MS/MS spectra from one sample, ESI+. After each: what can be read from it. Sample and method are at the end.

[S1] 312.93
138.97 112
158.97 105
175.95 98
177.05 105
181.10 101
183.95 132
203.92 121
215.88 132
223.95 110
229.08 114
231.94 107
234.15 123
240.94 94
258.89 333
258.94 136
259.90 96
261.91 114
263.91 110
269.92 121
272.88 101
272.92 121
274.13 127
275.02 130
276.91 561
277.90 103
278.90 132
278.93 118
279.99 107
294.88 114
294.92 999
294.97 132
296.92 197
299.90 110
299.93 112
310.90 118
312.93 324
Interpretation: Reads as inorganic or metal-containing ion. Observed at 496 s.

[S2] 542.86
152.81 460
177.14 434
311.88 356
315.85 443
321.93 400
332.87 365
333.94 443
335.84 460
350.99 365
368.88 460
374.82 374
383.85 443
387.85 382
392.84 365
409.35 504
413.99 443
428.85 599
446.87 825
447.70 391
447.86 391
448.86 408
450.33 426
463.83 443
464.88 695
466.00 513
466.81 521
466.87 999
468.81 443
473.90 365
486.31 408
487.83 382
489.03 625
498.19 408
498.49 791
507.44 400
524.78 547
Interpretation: Reads as inorganic or metal-containing ion. Observed at 594 s.

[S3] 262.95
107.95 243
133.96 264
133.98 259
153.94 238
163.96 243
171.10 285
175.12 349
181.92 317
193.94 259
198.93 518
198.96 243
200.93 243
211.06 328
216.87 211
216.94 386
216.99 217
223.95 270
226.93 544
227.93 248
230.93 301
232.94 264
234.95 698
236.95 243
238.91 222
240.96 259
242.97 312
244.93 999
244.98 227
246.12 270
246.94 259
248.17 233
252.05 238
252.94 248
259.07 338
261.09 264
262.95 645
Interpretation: Reads as inorganic or metal-containing ion. Observed at 501 s.

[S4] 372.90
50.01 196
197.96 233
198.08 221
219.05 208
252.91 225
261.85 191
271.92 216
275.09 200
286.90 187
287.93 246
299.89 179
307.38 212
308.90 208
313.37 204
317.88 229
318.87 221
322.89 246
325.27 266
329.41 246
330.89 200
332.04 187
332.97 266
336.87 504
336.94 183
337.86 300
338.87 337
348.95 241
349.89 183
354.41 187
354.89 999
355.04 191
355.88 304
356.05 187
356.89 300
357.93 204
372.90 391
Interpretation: Reads as inorganic or metal-containing ion. Observed at 543 s.

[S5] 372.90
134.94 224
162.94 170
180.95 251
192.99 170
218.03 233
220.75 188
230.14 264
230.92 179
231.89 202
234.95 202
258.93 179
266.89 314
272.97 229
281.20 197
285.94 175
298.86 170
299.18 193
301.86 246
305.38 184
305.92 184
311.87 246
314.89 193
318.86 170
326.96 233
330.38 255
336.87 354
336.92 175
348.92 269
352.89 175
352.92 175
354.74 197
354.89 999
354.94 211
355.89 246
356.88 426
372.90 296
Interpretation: Reads as inorganic or metal-containing ion. Observed at 612 s.

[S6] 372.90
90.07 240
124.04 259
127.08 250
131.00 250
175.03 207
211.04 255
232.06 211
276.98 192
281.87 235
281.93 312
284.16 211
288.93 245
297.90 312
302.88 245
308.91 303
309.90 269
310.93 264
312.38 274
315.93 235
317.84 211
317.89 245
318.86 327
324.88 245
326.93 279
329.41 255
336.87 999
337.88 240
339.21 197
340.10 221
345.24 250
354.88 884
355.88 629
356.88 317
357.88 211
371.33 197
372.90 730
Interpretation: Reads as inorganic or metal-containing ion. Observed at 521 s.

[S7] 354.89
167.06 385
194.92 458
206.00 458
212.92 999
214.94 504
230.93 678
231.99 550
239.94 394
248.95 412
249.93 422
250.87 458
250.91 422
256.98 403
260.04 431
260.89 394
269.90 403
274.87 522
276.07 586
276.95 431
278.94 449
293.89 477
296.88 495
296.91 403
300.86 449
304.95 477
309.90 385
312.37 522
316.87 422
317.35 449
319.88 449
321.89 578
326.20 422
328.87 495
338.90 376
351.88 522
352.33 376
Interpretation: Reads as inorganic or metal-containing ion. Observed at 566 s.

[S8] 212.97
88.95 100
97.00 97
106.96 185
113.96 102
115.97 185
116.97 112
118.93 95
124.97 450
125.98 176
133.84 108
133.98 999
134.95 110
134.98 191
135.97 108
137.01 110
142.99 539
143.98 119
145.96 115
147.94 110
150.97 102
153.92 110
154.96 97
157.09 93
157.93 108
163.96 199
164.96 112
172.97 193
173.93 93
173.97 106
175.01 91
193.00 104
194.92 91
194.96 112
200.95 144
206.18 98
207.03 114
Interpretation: Reads as inorganic or metal-containing ion. Observed at 532 s.

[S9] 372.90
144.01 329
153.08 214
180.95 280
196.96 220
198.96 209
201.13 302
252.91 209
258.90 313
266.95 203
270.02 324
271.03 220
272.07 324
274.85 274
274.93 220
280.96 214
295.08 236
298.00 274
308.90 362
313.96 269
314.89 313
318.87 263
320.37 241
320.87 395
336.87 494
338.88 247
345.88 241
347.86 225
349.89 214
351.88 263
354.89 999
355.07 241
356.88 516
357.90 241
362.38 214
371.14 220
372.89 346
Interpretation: Reads as inorganic or metal-containing ion. Observed at 585 s.

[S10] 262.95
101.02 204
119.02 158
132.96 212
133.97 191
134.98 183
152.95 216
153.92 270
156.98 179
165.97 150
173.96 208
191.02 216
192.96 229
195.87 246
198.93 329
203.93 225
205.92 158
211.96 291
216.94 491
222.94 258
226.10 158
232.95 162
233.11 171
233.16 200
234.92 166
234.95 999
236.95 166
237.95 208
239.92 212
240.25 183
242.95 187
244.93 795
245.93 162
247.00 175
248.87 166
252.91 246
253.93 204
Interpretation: Reads as inorganic or metal-containing ion. Observed at 541 s.

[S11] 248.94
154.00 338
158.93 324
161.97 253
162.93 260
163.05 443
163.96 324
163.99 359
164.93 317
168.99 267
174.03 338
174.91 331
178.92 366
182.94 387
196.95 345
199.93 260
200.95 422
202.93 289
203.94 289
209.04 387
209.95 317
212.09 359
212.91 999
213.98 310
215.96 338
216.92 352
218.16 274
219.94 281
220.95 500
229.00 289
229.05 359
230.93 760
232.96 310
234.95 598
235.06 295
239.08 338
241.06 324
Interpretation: Reads as inorganic or metal-containing ion. Observed at 581 s.

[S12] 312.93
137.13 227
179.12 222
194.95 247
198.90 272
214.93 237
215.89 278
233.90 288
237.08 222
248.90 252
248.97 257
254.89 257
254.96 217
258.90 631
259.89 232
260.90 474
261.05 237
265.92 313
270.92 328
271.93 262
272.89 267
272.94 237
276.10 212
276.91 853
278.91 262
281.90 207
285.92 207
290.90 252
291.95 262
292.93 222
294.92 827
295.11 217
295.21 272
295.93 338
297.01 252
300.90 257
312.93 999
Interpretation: Reads as inorganic or metal-containing ion. Observed at 492 s.

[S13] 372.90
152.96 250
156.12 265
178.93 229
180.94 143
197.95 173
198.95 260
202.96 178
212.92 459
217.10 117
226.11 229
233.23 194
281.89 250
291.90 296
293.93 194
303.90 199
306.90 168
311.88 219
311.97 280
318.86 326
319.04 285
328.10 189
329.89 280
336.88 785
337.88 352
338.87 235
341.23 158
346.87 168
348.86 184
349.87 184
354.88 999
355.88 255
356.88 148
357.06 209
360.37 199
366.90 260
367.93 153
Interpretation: Reads as inorganic or metal-containing ion. Observed at 651 s.

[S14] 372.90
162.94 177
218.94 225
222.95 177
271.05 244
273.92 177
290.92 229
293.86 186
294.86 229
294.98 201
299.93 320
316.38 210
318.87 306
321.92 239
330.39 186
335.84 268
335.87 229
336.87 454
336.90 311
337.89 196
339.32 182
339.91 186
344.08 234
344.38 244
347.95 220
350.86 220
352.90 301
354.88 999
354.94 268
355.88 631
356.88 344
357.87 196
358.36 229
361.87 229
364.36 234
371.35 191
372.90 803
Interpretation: Reads as inorganic or metal-containing ion. Observed at 624 s.

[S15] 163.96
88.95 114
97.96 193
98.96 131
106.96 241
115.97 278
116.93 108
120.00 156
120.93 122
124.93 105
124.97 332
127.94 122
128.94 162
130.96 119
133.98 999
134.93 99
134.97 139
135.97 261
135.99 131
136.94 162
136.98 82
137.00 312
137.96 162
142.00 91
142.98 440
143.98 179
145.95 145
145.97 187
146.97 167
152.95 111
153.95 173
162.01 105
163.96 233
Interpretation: Reads as inorganic or metal-containing ion. Observed at 573 s.

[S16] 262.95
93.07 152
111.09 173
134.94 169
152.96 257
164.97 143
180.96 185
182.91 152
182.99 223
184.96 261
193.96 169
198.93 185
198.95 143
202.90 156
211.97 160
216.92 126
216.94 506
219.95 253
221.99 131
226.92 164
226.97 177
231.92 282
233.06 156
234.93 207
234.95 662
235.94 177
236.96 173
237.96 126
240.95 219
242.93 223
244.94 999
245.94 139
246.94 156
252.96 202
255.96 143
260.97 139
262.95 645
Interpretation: Reads as inorganic or metal-containing ion. Observed at 615 s.

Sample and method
Acquired on: maXis
Dose: 8 mg per 100 uL
Run type: medium control
Material: plant feed
Data set: Autism MIA mouse model 20140808
Accession: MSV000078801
